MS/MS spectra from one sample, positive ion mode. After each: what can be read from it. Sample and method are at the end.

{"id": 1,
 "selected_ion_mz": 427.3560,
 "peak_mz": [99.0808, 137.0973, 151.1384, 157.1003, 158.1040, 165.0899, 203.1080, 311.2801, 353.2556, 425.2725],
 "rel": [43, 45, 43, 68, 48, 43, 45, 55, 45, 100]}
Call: Tentative composition C29H47O2+. A better scan would help confirm this. It comes off at 7.3 min.

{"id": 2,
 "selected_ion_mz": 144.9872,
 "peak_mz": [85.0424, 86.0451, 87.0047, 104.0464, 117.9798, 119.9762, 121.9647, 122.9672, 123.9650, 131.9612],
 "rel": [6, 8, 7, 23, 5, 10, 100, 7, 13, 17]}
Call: Likely inorganic or metal-containing ion. Confidence 0.80. It comes off at 7.4 min.

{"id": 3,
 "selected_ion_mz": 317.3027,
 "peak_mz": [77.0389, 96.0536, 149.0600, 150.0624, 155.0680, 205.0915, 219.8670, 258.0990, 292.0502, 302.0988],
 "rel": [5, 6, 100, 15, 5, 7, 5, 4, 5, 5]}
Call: The ion is C19H41O3+. A better scan would help confirm this. It comes off at 7.4 min.

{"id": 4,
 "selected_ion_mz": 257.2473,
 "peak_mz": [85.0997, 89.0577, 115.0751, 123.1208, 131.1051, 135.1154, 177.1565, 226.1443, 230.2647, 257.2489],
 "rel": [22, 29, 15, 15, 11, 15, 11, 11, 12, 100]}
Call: The ion is C16H33O2+. A better scan would help confirm this. It comes off at 7.5 min.

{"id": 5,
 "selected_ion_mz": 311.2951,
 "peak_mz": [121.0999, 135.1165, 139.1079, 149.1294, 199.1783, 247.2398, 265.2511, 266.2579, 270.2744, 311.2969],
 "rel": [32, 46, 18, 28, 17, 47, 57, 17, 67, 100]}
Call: The ion is C20H39O2+. It comes off at 7.5 min.

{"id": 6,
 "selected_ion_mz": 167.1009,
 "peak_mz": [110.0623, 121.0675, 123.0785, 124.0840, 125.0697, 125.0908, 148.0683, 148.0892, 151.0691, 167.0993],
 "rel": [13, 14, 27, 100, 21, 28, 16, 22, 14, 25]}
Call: The ion is C8H12N3O+. What was isolated is the M+1 isotope of that ion. It comes off at 7.5 min.

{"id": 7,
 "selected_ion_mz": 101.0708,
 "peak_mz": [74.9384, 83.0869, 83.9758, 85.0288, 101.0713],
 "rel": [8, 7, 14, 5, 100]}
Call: C4H9N2O+; most likely C4H8N2O as [M+H]+. No structure assigned. It comes off at 7.6 min.

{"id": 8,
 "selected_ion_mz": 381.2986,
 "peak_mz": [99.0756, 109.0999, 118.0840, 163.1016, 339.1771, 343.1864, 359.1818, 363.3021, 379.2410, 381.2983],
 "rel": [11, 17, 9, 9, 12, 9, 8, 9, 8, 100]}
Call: Tentative composition C23H41O4+. A better scan would help confirm this. It comes off at 7.7 min.

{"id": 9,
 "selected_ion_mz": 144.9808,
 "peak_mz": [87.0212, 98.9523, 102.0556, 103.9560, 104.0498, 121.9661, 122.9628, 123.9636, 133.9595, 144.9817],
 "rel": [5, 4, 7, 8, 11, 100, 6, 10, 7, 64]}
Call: Formula: undetermined. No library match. It comes off at 7.7 min.

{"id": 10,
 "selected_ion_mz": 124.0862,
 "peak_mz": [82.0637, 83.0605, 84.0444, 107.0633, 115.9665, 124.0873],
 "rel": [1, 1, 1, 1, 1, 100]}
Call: The ion is C6H10N3+. It comes off at 7.7 min.

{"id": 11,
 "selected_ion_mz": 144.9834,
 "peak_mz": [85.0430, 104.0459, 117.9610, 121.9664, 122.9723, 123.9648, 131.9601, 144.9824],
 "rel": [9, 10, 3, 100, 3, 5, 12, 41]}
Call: Tentative composition C5H2N2NaS+. A better scan would help confirm this. Some main peaks are unassigned, so the spectrum may be mixed. It comes off at 7.7 min.

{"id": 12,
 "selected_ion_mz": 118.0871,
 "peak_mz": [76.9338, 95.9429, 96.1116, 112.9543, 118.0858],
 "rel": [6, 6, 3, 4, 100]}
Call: Tentative composition C5H12NO2+. A better scan would help confirm this. It comes off at 7.7 min.

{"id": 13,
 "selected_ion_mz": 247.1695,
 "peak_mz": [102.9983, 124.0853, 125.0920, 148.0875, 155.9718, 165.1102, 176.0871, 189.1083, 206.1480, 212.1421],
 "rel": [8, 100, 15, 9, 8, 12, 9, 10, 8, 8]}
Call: Tentative composition C16H23O2+. A better scan would help confirm this. Some main peaks are unassigned, so the spectrum may be mixed. It comes off at 7.8 min.

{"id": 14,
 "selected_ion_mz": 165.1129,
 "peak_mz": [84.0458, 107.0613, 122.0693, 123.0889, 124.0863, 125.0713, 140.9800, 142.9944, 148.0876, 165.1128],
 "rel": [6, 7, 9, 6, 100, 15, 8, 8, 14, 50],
 "assignment": ["", "C6H7N2+ (C2H6N2 lost)", "", "", "C6H10N3+ (C2H3N lost)", "", "", "", "C8H10N3+ (NH3 lost)", "C8H13N4+ precursor"]}
Call: Tentative composition C8H13N4+. A better scan would help confirm this. Confidence 0.79. It comes off at 7.8 min.

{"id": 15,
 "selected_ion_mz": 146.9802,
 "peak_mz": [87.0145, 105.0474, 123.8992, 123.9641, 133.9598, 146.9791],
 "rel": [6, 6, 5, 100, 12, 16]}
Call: Likely inorganic or metal-containing ion. Confidence 0.80. It comes off at 7.9 min.

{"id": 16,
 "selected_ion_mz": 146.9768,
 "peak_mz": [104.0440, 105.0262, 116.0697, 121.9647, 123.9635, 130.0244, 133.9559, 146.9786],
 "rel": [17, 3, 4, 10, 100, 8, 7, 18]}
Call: Likely inorganic or metal-containing ion. Confidence 0.80. It comes off at 7.9 min.

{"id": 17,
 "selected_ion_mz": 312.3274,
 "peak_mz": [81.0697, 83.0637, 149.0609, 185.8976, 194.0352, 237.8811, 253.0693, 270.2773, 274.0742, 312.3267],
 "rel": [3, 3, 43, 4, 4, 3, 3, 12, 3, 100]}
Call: Tentative composition C20H42NO+. A better scan would help confirm this. It comes off at 7.9 min.

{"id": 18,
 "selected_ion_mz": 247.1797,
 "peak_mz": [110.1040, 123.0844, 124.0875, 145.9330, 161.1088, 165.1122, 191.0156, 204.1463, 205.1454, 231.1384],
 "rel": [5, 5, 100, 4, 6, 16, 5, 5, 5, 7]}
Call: Tentative composition C15H23N2O+. Confidence 0.61. It comes off at 8.0 min.
Chance of each structure for C15H22N2O [M+H]+: 0.11 CC(=O)NCCCCNCC=Cc1ccccc1 | 0.89 not listed

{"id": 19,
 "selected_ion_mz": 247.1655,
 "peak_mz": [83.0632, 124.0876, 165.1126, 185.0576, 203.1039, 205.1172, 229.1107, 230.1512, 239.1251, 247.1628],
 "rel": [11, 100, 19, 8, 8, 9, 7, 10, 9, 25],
 "assignment": ["", "C6H10N3+", "C8H13N4+ (C4H6N2 lost)", "", "C9H11N6+ (C3H8 lost)", "", "", "", "", ""]}
Call: Tentative composition C12H19N6+. A better scan would help confirm this. Confidence 0.89. It comes off at 8.1 min.

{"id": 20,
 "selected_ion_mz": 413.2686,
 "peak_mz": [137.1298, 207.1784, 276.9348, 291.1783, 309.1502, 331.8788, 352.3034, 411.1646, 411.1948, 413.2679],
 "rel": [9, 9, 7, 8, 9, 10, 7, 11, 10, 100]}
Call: Tentative composition C24H38NaO4+. A better scan would help confirm this. It comes off at 8.2 min.

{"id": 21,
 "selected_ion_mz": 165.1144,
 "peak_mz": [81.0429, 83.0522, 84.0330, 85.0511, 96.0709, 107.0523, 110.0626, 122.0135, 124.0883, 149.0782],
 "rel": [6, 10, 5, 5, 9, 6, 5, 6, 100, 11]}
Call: Ranked ion formulas (unconfirmed): C8H13N4+ (32% of fragment height). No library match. It comes off at 8.2 min.

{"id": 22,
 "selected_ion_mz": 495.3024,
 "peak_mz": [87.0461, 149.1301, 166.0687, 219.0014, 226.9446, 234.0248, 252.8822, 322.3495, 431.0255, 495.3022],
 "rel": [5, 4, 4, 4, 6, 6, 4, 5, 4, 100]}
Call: Tentative composition C29H45NaO3P+. This ion alone may not settle the call. It comes off at 8.2 min.

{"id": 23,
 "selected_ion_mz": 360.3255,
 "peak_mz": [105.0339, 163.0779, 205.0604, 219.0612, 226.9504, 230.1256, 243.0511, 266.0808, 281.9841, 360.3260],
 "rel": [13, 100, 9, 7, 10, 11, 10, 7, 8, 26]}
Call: The ion is C22H43NNaO+. This ion alone may not settle the call. Some main peaks are unassigned, so the spectrum may be mixed. It comes off at 8.3 min.

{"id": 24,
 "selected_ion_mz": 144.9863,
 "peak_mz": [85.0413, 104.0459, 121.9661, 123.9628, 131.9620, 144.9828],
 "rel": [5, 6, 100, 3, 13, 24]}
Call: Likely inorganic or metal-containing ion. Confidence 0.80. It comes off at 8.3 min.

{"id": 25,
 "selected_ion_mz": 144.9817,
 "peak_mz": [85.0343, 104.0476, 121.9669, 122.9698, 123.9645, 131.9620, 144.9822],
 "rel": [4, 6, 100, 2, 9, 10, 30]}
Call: Likely inorganic or metal-containing ion. Confidence 0.80. It comes off at 8.3 min.

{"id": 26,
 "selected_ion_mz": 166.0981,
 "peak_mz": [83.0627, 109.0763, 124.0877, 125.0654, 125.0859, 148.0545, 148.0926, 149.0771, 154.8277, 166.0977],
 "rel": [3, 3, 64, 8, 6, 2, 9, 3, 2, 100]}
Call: Losses from the precursor: C2H2O to 124.0877. Ranked ion formulas (unconfirmed): C8H12N3O+ (36% of fragment height). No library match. It comes off at 8.4 min.

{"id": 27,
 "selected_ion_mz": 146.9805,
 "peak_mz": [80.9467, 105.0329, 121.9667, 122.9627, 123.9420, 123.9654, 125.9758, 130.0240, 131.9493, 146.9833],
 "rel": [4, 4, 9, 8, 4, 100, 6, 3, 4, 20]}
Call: Likely inorganic or metal-containing ion. Confidence 0.80. It comes off at 8.4 min.

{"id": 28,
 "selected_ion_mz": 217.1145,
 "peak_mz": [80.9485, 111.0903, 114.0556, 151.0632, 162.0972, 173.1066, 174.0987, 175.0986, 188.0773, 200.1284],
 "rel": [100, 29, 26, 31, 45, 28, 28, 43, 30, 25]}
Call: Formula: undetermined. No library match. It comes off at 8.4 min.

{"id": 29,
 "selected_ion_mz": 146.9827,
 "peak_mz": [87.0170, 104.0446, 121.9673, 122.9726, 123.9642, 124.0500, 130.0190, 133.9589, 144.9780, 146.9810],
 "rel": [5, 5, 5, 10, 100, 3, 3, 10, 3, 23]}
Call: Likely inorganic or metal-containing ion. Confidence 0.80. It comes off at 8.4 min.

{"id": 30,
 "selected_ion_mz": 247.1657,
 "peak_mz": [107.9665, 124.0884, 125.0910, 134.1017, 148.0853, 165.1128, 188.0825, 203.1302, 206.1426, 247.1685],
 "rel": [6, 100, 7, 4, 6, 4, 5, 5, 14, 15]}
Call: Tentative composition C12H19N6+. A better scan would help confirm this. Some main peaks are unassigned, so the spectrum may be mixed. It comes off at 8.4 min.

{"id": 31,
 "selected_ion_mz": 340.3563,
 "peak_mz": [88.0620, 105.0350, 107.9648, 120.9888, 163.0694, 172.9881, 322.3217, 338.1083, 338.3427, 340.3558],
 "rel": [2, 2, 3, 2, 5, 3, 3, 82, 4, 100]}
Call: Tentative composition C22H46NO+. A better scan would help confirm this. It comes off at 8.5 min.

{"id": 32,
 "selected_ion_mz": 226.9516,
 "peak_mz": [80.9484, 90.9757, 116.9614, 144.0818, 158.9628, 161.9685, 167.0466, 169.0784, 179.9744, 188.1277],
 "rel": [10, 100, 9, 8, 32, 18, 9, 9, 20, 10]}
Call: Likely inorganic or metal-containing ion. Confidence 0.80. It comes off at 8.5 min.

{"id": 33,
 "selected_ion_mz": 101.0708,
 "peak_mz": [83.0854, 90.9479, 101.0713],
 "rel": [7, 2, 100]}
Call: Tentative composition C4H9N2O+. It comes off at 8.5 min.

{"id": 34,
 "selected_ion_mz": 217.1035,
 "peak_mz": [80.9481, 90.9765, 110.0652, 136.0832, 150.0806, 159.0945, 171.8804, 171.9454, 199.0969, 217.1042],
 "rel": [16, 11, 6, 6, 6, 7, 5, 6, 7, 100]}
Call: Likely inorganic or metal-containing ion. A better scan would help confirm this. Confidence 0.72. It comes off at 8.5 min.

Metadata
Organism: Homo sapiens
Mass spectrometer: impact
Material: feces
Time: day 24
Clinical group: healthy
Extract: ethanol-water (9:1)
Method: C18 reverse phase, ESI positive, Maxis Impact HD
Study: Malawi Legume Study
